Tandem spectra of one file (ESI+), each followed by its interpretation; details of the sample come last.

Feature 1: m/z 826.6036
826.6025 : 4817 [C46H84NO11+ (precursor)] / 659.5325 : 881 / 659.5014 : 863 / 637.4647 : 1247 [C37H65O8+] / 622.4935 : 872 /
479.3716 : 1438 [C29H51O5+] / 473.3207 : 1168 / 468.3722 : 920 / 467.3722 : 10000 [C28H51O5+] / 449.2905 : 1295 [C26H41O6+] /
409.2498 : 854 [C30H33O+] / 403.2807 : 1573 / 395.2403 : 2568 [C22H35O6+] / 383.2408 : 1953 [C21H35O6+] / 381.2297 : 1190 [C24H31NO3+•] /
365.2293 : 837 / 313.2715 : 1434 [C19H37O3+] / 289.1771 : 841 / 273.1758 : 1038 / 233.1519 : 872 [C15H21O2+] /
221.1490 : 1207 / 209.1200 : 820 / 185.1355 : 1282 / 155.1094 : 1804 / 149.0948 : 1265 [C10H13O+] /
147.1116 : 1016 / 137.0939 : 1395 / 135.1134 : 833 / 133.0964 : 1356 / 129.0660 : 863 /
125.0918 : 806 / 119.0821 : 911 / 109.0992 : 4351 / 105.0687 : 1094 [C8H9+] / 95.0496 : 1478 [C6H7O+] /
81.0331 : 815 [C5H5O+]
Identity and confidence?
Ion formula probably C46H84NO11+. RT 16.9 min.

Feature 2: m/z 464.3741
448.3488 : 1367 / 447.3462 : 5044 [C28H47O4+ (NH3 lost)] / 196.0681 : 663 / 195.0642 : 10000 [C10H11O4+] / 178.0562 : 504 /
177.0536 : 8921 [C10H9O3+] / 145.0264 : 354
Which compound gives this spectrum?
Tentatively octadecyl (E)-3-(4-hydroxy-3-methoxyphenyl)prop-2-enoate, CCCCCCCCCCCCCCCCCCOC(=O)C=Cc1ccc(O)c(OC)c1 or a related isomer (C28H46O4, [M+NH4]+). Likely class: Cinnamic acids and derivatives. RT 16.8 min.
Ranked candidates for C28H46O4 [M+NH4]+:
- octadecyl (E)-3-(4-hydroxy-3-methoxyphenyl)prop-2-enoate, CCCCCCCCCCCCCCCCCCOC(=O)C=Cc1ccc(O)c(OC)c1 (23%)
- COc1cc(C=CC(=O)OCCCCCCCCCCCCCCCC(C)C)ccc1O (8%)
- something else (69%)

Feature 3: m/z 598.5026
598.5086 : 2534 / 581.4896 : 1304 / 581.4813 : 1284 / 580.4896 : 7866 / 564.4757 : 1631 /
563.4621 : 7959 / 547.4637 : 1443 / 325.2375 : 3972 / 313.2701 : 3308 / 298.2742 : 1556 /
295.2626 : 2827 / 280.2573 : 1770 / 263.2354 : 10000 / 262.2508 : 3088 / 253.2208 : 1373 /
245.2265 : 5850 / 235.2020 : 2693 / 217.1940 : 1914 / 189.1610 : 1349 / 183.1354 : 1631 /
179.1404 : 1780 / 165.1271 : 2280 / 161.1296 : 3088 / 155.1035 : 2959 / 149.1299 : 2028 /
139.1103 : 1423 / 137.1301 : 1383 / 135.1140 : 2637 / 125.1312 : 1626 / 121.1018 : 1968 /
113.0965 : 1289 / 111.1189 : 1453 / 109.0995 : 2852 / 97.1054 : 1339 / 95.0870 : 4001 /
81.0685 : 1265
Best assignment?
Ion formula probably C35H68NO6+. A better scan would help confirm this. RT 16.9 min.

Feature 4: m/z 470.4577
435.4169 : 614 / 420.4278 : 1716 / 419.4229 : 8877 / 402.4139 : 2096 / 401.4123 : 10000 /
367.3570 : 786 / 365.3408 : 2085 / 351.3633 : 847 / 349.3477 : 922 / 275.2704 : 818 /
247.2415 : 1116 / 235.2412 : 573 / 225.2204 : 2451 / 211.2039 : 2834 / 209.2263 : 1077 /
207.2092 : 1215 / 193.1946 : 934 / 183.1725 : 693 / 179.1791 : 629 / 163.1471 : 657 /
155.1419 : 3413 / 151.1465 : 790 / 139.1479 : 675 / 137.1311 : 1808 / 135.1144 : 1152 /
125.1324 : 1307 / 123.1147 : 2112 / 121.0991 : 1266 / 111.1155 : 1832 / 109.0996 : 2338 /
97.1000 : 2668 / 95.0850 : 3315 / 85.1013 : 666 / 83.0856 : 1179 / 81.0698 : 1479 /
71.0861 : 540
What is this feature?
Ion formula probably C29H60NO3+. RT 16.9 min.

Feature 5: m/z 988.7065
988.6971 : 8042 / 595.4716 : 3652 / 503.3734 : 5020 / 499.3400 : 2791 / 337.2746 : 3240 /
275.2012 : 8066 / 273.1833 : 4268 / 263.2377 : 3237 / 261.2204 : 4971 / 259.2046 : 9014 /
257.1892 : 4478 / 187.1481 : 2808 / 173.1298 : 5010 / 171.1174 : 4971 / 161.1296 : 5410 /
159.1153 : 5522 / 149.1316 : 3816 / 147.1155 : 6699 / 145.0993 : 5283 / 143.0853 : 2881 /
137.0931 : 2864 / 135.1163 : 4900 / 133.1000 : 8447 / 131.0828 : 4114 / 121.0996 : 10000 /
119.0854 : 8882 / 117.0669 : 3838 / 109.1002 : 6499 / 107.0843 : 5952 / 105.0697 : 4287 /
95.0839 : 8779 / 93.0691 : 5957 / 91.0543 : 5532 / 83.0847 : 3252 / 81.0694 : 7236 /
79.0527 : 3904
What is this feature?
Small ions: 149.1316 C11H17+, 143.0853 C11H11+, 135.1163 C10H15+, 119.0854 C9H11+, 109.1002 C8H13+, 105.0697 C8H9+, 93.0691 C7H9+, 91.0543 C7H7+, 83.0847 C6H11+, 81.0694 C6H9+. Possible markers: 91.0543 (benzyl or tropylium). RT 17.0 min.

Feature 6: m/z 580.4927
580.4918 : 10000 [C35H66NO5+ (precursor)] / 563.4775 : 505 / 562.4802 : 1310 [C35H64NO4+ (H2O lost)] / 552.2225 : 80 / 544.4821 : 167 /
532.4658 : 117 / 520.1981 : 155 / 342.2636 : 256 [C19H36NO4+] / 324.2532 : 143 [C19H34NO3+] / 308.2587 : 74 [C19H34NO2+] /
300.2533 : 198 [C17H34NO3+] / 299.2798 : 194 / 298.2720 : 617 [C18H36NO2+] / 282.2473 : 424 / 281.2707 : 94 /
280.2617 : 1071 [C18H34NO+] / 278.2405 : 100 / 268.1842 : 92 / 263.2337 : 291 / 262.2836 : 158 /
262.2518 : 475 [C18H32N+] / 255.2292 : 334 / 252.2673 : 102 [C17H34N+] / 251.2530 : 75 / 250.2606 : 82 /
245.2428 : 85 / 245.2197 : 145 / 157.1225 : 78 [C9H17O2+] / 137.1289 : 93 / 135.1116 : 107 /
123.1176 : 78 / 121.1002 : 86 / 119.0844 : 191 [C9H11+] / 109.0600 : 74 / 95.0845 : 172 [C7H11+] /
81.0708 : 181
Best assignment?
Ion formula probably C35H66NO5+. RT 16.9 min.

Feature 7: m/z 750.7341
384.3829 : 1035 [C24H50NO2+] / 368.3594 : 1602 / 367.3570 : 10000 [C24H47O2+] / 350.3497 : 329 / 349.3457 : 2244 [C24H45O+] /
331.3351 : 320 / 297.2768 : 264 / 283.2620 : 307 / 269.2474 : 395 / 255.2309 : 390 /
241.2153 : 329 / 227.1998 : 321 / 213.1837 : 339 / 199.1684 : 389 / 185.1527 : 387 /
171.1365 : 353 / 157.1219 : 273 / 139.1100 : 208 / 85.1007 : 210
What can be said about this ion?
Ion formula probably C48H96NO4+. RT 17.0 min.

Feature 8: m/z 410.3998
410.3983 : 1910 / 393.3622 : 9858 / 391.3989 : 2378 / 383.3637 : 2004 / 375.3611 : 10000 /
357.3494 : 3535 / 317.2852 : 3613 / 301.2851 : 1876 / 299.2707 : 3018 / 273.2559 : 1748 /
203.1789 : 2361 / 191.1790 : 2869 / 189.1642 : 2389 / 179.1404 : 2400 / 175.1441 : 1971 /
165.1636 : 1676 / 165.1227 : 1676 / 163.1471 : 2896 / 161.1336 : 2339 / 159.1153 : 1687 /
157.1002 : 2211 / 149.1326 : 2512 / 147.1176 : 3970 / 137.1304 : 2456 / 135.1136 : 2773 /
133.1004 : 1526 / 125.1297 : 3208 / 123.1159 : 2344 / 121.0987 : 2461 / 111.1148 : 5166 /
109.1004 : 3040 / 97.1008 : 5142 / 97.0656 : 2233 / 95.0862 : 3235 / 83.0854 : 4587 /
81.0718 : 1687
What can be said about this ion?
Ion formula probably C26H52NO2+. RT 17.1 min.

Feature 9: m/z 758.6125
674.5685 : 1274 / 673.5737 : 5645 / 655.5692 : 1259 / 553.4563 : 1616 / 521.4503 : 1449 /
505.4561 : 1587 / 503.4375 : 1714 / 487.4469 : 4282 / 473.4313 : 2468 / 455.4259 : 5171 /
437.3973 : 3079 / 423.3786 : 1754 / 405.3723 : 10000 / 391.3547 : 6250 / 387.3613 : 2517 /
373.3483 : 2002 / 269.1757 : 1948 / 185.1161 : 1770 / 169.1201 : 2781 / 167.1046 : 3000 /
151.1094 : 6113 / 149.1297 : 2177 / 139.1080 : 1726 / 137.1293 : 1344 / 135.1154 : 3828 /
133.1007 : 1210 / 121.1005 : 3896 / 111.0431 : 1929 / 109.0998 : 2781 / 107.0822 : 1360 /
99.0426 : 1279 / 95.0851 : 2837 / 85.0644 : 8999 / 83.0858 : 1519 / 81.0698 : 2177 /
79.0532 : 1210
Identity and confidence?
Small ions: 95.0851 C7H11+, 83.0858 C6H11+, 81.0698 C6H9+. RT 16.7 min.

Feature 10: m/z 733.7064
368.3610 : 1031 / 367.3555 : 10000 [C24H47O2+] / 350.3504 : 935 / 349.3445 : 5698 [C24H45O+] / 331.3362 : 1014 [C24H43+] /
297.2742 : 799 / 283.2608 : 740 / 269.2468 : 768 [C17H33O2+] / 255.2290 : 933 / 241.2166 : 1054 [C15H29O2+] /
237.2214 : 634 [C16H29O+] / 227.1981 : 736 / 219.2117 : 399 / 213.1868 : 972 / 205.1915 : 513 /
199.1700 : 1039 / 195.1725 : 596 / 191.1798 : 666 [C14H23+] / 185.1534 : 945 [C11H21O2+] / 181.1560 : 920 /
177.1606 : 396 / 171.1349 : 690 / 167.1427 : 745 [C11H19O+] / 163.1472 : 425 [C12H19+] / 157.1202 : 998 /
153.1267 : 841 [C10H17O+] / 143.1045 : 622 / 139.1106 : 588 [C9H15O+] / 135.1136 : 351 / 127.1440 : 376 /
125.0952 : 341 / 123.1135 : 327 / 113.1312 : 326 / 111.0803 : 326 / 97.0632 : 361 /
85.1000 : 471 [C6H13+]
Identity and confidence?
Ion formula probably C48H93O4+. RT 17.0 min.

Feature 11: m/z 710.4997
575.4057 : 203 / 395.2194 : 240 / 314.1827 : 1206 / 313.1791 : 10000 [C20H25O3+] / 296.1685 : 205 /
295.1687 : 2268 [C20H23O2+] / 285.1834 : 400 [C19H25O2+] / 277.1586 : 496 [C20H21O+] / 267.1724 : 787 / 255.1381 : 220 /
253.1205 : 340 / 249.1620 : 230 / 225.1263 : 240 / 123.0807 : 272 / 83.0499 : 203
Best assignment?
Ion formula probably C43H68NO7+. Another ion of the same compound would help confirm this. RT 17.0 min.

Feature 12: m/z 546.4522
283.2058 : 379 / 276.2061 : 867 / 275.1996 : 10000 [C18H27O2+] / 257.1891 : 2072 [C18H25O+] / 240.1797 : 446 /
239.1787 : 4653 [C18H23+] / 229.1578 : 600 [C16H21O+] / 219.1396 : 406 / 215.1783 : 534 [C16H23+] / 211.1492 : 624 /
197.1311 : 859 [C15H17+] / 193.1217 : 468 [C12H17O2+] / 187.1094 : 444 / 183.1158 : 1213 [C14H15+] / 179.1053 : 555 [C11H15O2+] /
173.1316 : 1379 [C13H17+] / 171.1156 : 841 [C13H15+] / 167.1062 : 794 [C10H15O2+] / 162.1343 : 476 / 161.1315 : 5610 [C12H17+] /
159.1151 : 1660 / 153.0927 : 461 / 147.1161 : 2671 [C11H15+] / 145.1001 : 528 [C11H13+] / 137.0948 : 842 [C9H13O+] /
135.1164 : 634 [C10H15+] / 133.0998 : 3604 / 121.0991 : 2527 / 119.0851 : 1940 [C9H11+] / 109.0994 : 815 /
107.0839 : 883 / 105.0689 : 948 [C8H9+] / 95.0859 : 660 [C7H11+] / 93.0688 : 619 [C7H9+] / 91.0530 : 432 [C7H7+] /
81.0688 : 515 [C6H9+]
What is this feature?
C34H60NO4+; most likely C34H56O4 as [M+NH4]+. No structure assigned. RT 16.7 min.

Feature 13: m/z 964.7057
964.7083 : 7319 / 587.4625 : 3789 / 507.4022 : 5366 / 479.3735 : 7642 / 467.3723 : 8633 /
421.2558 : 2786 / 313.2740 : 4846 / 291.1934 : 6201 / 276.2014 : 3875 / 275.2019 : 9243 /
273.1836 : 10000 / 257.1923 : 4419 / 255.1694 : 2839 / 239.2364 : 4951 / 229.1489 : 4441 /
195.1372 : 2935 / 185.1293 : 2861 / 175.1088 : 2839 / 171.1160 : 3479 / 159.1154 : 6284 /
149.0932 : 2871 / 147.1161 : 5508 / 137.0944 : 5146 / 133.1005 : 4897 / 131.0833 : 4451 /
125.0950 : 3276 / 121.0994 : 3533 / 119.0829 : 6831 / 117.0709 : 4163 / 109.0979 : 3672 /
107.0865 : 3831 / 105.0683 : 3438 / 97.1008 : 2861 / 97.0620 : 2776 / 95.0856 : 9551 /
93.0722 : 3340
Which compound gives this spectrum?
Small ions: 171.1160 C13H15+, 147.1161 C11H15+, 97.1008 C7H13+, 95.0856 C7H11+. RT 17.1 min.

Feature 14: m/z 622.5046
605.4719 : 320 / 588.4655 : 2367 / 587.4656 : 10000 [C37H63O5+ (H2O + NH3 lost)] / 350.2350 : 435 / 349.2349 : 3818 [C21H33O4+] /
314.2745 : 609 / 313.2726 : 6309 [C19H37O3+] / 311.2521 : 382 / 305.2123 : 308 / 277.2147 : 317 /
276.2053 : 479 / 275.1994 : 5547 [C18H27O2+] / 273.1831 : 324 / 257.1891 : 437 [C18H25O+] / 233.1503 : 337 /
220.1770 : 748 / 219.1732 : 7349 [C15H23O+] / 209.1528 : 317 / 193.1223 : 289 / 185.1304 : 303 /
179.1421 : 235 / 161.1317 : 301 / 159.1151 : 455 / 149.0952 : 471 [C10H13O+] / 147.1153 : 464 /
145.0998 : 314 / 133.1005 : 666 / 131.0840 : 373 / 121.1006 : 255 / 119.0847 : 303 /
109.0993 : 267 / 107.0847 : 304 / 105.0693 : 249 / 95.0845 : 280 / 93.0709 : 248 /
81.0704 : 373
Identity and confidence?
Ion formula probably C37H68NO6+. RT 16.8 min.

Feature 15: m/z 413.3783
413.3752 : 10000 [C29H49O+ (precursor)] / 397.3824 : 247 / 396.3715 : 2144 / 395.3665 : 9629 [C29H47+ (H2O lost)] / 379.3954 : 303 /
269.2268 : 289 / 261.2548 : 1998 / 255.2081 : 500 / 247.2356 : 310 / 235.2377 : 252 /
233.2220 : 384 / 227.1778 : 244 / 207.2102 : 593 [C15H27+] / 201.1622 : 681 / 191.1412 : 324 /
187.1472 : 712 [C14H19+] / 177.1251 : 1936 / 173.1305 : 1274 / 165.1267 : 287 / 161.1324 : 698 [C12H17+] /
159.1162 : 2329 [C12H15+] / 155.1066 : 418 / 151.1096 : 831 / 149.1291 : 435 / 147.1153 : 1175 /
145.0979 : 485 / 139.1466 : 243 / 137.1284 : 264 / 135.1122 : 347 / 133.0990 : 681 /
123.1161 : 398 [C9H15+] / 111.1153 : 236 / 109.1011 : 282 / 107.0841 : 341 / 95.0849 : 316 /
81.0684 : 214
What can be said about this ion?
C29H49O+; most likely C29H48O as [M+H]+. No structure assigned. RT 16.8 min.

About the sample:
Species: Euphorbia segetalis
Acquired on: Maxis II q-TOF
Study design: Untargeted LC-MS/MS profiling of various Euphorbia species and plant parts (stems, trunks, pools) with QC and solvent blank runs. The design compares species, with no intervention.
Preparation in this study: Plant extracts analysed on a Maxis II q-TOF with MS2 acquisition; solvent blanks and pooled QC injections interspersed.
Study: Various plant parts
